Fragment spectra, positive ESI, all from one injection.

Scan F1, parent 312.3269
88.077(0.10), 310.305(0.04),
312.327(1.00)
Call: Likely formula C20H41NO ([M+H]+, ion C20H42NO+). A better scan would help confirm this. RT = 9.4 min.
Fragment ions: 312.327 C20H42NO+ precursor; 88.077 C4H10NO+
Ranked candidates for C20H41NO [M+H]+: N-hexadecylbutanamide, CCCCCCCCCCCCCCCCNC(=O)CCC (7%); N-hexadecyl-2-methylpropanamide, CCCCCCCCCCCCCCCCNC(=O)C(C)C (4%); none of these (89%)

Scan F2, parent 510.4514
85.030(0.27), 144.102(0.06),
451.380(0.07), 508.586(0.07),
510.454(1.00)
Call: Tentative composition C31H60NO4+. A better scan would help confirm this. RT = 9.4 min.
Fragment ions: 510.454 C31H60NO4+ precursor; 451.380 C28H51O4+; 144.102 C7H14NO2+; 85.030 C4H5O2+

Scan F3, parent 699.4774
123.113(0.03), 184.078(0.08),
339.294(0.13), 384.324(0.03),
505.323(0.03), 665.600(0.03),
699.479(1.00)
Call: Tentative composition C39H70O8P+. What was isolated is the M+2 isotope of that ion. RT = 9.6 min

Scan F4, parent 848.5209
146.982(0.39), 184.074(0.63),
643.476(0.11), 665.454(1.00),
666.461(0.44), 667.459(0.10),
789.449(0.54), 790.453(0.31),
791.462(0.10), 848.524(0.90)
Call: Probably PC 40:10, C48H76NO8P, as [M+Na]+. RT = 9.7 min.
Fragment ions: 848.524 C48H76NNaO8P+ precursor; 791.462 C45H69NaO8P+; 789.449 C45H67NaO8P+; 643.476 C43H63O4+; 146.982 C2H5NaO4P+

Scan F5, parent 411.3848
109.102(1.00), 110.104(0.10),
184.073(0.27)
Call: Ion formula C26H51O3+; adduct and structure open. Class: Fatty Acyls. A better scan would help confirm this. RT = 9.8 min.
Fragment ions: 109.102 C8H13+

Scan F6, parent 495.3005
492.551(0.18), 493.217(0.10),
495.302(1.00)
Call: Tentative composition C33H39N2O2+. A better scan would help confirm this. RT = 9.8 min

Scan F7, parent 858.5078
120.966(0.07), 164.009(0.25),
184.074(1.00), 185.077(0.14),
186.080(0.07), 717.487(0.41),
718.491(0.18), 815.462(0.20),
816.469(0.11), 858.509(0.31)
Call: Tentative composition C49H74NNaO8P+. Class: Glycerophospholipids. Another ion of the same compound would help confirm this. RT = 10.0 min.
Fragment ions: 858.509 C49H74NNaO8P+ precursor; 815.462 C47H69NaO8P+; 717.487 C47H66NaO4+; 164.009 C2H8NNaO4P+

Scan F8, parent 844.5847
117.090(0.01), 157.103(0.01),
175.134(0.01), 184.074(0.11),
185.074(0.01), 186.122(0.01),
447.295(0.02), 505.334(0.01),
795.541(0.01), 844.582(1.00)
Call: Tentative composition C47H84NNaO8P+. Class: Glycerophospholipids. Another ion of the same compound would help confirm this. RT = 10.5 min.
Fragment ions: 844.582 C47H84NNaO8P+ precursor; 505.334 C29H48NO4P+•; 175.134 C9H19O3+; 117.090 C6H13O2+

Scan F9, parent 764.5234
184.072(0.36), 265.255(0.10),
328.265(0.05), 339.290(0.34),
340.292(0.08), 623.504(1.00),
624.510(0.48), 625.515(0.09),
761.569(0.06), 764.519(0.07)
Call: Ion formula C43H75NO8P+; adduct and structure open. RT = 10.6 min

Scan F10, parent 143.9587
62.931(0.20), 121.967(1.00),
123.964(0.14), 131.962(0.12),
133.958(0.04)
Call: Likely inorganic or metal-containing ion. RT = 11.3 min

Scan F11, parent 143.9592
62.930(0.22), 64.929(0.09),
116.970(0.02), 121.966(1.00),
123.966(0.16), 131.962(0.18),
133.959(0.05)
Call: Likely inorganic or metal-containing ion. RT = 11.9 min

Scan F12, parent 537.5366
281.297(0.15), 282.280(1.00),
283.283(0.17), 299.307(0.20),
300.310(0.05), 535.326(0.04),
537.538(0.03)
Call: [M+H]+ of C34H68N2O2; a weak lead is N-[2-(hexadecanoylamino)ethyl]hexadecanamide, CCCCCCCCCCCCCCCC(=O)NCCNC(=O)CCCCCCCCCCCCCCC or something close to it. Class: Fatty Acyls. RT = 12.0 min.
Fragment ions: 537.538 C34H69N2O2+ precursor; 299.307 C18H39N2O+; 282.280 C18H36NO+; 281.297 C18H37N2+
Ranked candidates for C34H68N2O2 [M+H]+: N-[2-(hexadecanoylamino)ethyl]hexadecanamide, CCCCCCCCCCCCCCCC(=O)NCCNC(=O)CCCCCCCCCCCCCCC (68%); none of these (32%)

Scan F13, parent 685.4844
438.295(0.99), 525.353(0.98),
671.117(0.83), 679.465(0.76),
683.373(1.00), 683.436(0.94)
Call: Tentative composition C38H70O8P+. Another ion of the same compound would help confirm this. RT = 12.1 min

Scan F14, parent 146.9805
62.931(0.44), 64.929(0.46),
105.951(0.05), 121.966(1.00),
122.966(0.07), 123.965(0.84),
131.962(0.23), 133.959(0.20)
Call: Likely inorganic or metal-containing ion. RT = 12.3 min

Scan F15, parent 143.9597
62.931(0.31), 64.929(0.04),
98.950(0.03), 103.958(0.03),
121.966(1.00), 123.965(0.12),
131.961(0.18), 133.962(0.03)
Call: Likely inorganic or metal-containing ion. RT = 12.5 min

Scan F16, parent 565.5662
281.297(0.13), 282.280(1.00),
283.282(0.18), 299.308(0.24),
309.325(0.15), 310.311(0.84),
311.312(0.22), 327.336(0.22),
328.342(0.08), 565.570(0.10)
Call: Likely N-[2-(hexadecanoylamino)ethyl]octadecanamide, CCCCCCCCCCCCCCCCCC(=O)NCCNC(=O)CCCCCCCCCCCCCCC or a close isomer (C36H72N2O2, [M+H]+). Class: Fatty Acyls. A better scan would help confirm this. RT = 13.1 min.
Fragment ions: 565.570 C36H73N2O2+ precursor; 310.311 C20H40NO+; 282.280 C18H36NO+; 281.297 C18H37N2+
Ranked candidates for C36H72N2O2 [M+H]+: N-[2-(hexadecanoylamino)ethyl]octadecanamide, CCCCCCCCCCCCCCCCCC(=O)NCCNC(=O)CCCCCCCCCCCCCCC (71%); none of these (29%)

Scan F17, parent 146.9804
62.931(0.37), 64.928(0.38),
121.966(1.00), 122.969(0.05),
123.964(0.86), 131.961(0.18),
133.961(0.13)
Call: Likely inorganic or metal-containing ion. RT = 13.1 min

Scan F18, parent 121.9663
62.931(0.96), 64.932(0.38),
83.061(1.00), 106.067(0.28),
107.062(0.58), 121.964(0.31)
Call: Likely inorganic or metal-containing ion. A better scan would help confirm this. RT = 13.1 min

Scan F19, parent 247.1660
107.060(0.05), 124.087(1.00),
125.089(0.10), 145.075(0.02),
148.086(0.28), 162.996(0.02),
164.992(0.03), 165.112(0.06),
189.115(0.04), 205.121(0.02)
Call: Tentative composition C12H19N6+. RT = 13.1 min.
Fragment ions: 124.087 C6H10N3+; 107.060 C6H7N2+

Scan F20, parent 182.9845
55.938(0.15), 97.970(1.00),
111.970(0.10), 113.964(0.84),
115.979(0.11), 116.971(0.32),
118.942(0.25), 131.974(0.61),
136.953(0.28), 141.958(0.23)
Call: Likely inorganic or metal-containing ion. RT = 13.4 min

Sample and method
Source given for the study: food metagenome
Instrument: maXis
Method: dilution 5x
Material: kaplin smelt 18
Data set: GFOP - subsets - Qemistree
